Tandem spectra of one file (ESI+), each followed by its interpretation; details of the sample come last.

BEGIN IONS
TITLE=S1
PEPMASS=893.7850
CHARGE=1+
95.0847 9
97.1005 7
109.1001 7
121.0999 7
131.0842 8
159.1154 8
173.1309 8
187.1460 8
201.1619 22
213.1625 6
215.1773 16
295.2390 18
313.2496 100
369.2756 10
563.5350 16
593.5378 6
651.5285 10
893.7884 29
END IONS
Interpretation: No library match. No confident formula. Fragments with one fitting formula: 173.1309 C13H17+, 159.1154 C12H15+, 131.0842 C10H11+, 109.1001 C8H13+, 95.0847 C7H11+. It comes off at 69.5 min.

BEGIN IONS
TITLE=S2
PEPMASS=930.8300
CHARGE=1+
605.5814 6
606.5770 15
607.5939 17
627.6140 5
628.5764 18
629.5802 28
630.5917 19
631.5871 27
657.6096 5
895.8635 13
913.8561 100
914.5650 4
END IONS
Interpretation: Composition C59H110NO6+; not identified further. What was isolated is the M+2 isotope of that ion. It comes off at 69.5 min.

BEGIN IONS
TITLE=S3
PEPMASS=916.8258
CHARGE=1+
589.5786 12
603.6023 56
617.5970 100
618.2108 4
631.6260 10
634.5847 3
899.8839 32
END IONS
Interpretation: Composition C58H110NO6+; not identified further. It comes off at 69.4 min.

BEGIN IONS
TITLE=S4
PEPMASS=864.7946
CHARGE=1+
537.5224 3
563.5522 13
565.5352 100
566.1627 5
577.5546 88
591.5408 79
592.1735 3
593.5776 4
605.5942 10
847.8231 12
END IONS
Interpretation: Ion formula probably C54H106NO6+. This scan alone may not settle the call. It comes off at 69.4 min.

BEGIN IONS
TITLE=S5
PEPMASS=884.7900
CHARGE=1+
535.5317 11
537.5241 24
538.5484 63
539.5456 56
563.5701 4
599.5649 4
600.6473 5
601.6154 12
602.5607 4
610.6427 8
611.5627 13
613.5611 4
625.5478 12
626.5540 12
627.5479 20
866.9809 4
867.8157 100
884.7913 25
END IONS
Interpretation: Ion formula probably C57H104NO5+. What was isolated is the M+2 isotope of that ion. It comes off at 69.3 min.

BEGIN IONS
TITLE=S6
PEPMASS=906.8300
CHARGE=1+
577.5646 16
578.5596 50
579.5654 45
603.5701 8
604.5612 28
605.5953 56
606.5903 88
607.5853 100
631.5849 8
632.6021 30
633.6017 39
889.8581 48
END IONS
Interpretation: Ion formula probably C57H110NO6+. What was isolated is the M+2 isotope of that ion. It comes off at 70.1 min.

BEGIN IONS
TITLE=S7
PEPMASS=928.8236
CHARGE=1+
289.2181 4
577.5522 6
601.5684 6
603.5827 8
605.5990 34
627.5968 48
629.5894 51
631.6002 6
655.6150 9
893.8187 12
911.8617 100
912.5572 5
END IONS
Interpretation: Fragment formulas: 605.5990 C44H77+, 577.5522 C38H73O3+. Ion formula probably C59H110NO6+. It comes off at 69.4 min.

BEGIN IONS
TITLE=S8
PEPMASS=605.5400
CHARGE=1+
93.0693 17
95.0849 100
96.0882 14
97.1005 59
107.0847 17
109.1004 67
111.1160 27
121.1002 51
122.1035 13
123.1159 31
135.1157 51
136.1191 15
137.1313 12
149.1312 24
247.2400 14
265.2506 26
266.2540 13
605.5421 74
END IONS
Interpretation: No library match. Tentative formulas, best first: C34H73N2O6+ (82% of fragment height). Fragments with one fitting formula: 135.1157 C10H15+, 121.1002 C9H13+, 109.1004 C8H13+, 97.1005 C7H13+, 95.0849 C7H11+. It comes off at 69.0 min.

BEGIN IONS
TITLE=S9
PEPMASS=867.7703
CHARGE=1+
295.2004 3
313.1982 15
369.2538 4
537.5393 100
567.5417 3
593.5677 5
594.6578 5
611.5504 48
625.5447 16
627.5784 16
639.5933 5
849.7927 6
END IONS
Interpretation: Ion formula probably C57H103O5+. This scan alone may not settle the call. It comes off at 69.7 min.

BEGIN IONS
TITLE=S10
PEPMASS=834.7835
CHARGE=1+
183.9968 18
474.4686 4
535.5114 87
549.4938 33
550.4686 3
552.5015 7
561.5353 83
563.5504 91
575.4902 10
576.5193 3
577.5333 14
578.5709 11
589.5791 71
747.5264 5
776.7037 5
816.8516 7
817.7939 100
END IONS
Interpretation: Ion formula probably C53H104NO5+. This scan alone may not settle the call. It comes off at 69.6 min.

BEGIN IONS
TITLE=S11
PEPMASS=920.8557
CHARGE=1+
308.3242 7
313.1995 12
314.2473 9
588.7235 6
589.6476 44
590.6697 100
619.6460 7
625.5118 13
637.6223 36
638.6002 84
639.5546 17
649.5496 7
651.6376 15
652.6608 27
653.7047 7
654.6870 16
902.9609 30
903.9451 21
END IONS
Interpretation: Fragments: 654.6870 C46H88N+, 313.1995 C17H29O5+. Composition C58H114NO6+; not identified further. It comes off at 69.3 min.

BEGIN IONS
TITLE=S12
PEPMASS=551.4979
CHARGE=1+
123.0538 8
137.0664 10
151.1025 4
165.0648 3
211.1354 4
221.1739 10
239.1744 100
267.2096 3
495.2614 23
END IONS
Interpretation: Composition C35H67O4+; not identified further. This scan alone may not settle the call. It comes off at 69.1 min.

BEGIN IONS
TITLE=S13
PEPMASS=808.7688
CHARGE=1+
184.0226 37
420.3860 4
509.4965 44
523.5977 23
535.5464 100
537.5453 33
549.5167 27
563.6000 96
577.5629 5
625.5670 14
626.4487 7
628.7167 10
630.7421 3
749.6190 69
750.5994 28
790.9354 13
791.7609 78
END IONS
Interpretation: Ion formula probably C51H102NO5+. It comes off at 69.8 min.

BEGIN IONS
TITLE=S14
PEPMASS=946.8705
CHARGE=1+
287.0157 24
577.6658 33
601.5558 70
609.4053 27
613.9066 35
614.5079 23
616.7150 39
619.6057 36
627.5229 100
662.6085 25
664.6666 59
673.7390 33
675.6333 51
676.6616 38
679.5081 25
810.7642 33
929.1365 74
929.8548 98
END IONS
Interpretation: Ion formula probably C60H116NO6+. It comes off at 68.9 min.

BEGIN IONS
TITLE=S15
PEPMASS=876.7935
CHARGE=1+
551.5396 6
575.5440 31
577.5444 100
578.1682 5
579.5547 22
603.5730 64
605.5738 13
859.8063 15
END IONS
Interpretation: Composition C55H106NO6+; not identified further. This scan alone may not settle the call. It comes off at 69.5 min.

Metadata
Organism: Homo sapiens
Mass spectrometer: LTQ Orbitrap Velos
Preparation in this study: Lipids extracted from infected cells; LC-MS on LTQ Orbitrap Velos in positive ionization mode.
Time: 48 h post-infection
Strain: 2B4
Material: cells
Treatment: icSARS-CoV delta ORF6 mutant infection
Dose: MOI 5
Method: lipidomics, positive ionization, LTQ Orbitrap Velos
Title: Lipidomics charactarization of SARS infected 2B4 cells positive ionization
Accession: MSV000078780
